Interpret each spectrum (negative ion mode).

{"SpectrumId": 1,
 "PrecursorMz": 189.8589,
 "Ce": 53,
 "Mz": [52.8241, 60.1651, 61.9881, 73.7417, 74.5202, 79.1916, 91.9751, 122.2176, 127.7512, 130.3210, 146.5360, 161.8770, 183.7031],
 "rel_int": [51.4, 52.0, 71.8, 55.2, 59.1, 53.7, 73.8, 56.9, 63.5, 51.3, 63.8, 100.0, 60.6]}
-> Likely inorganic or metal-containing ion. (p = 0.80). tR 1489 s.

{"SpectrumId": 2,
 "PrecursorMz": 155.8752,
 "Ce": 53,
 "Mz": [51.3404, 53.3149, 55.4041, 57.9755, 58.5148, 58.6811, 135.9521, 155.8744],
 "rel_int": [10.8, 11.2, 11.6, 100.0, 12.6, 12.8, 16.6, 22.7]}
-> Likely inorganic or metal-containing ion. This scan alone may not settle the call. (p = 0.78). tR 1495 s.

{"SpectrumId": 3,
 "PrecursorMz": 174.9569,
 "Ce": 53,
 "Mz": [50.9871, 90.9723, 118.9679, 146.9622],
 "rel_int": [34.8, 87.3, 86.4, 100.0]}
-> Likely inorganic or metal-containing ion. This scan alone may not settle the call. (p = 0.78). tR 1495 s.

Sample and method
Source: Rattus norvegicus
MS platform: Thermo Q Exactive Orbitrap
Run details: health: chronic social isolation (depression model); time: 3 weeks treatment; treatment: fluoxetine; material: serum; dose: 15 mg/kg/day; group: Chronic social isolation
Data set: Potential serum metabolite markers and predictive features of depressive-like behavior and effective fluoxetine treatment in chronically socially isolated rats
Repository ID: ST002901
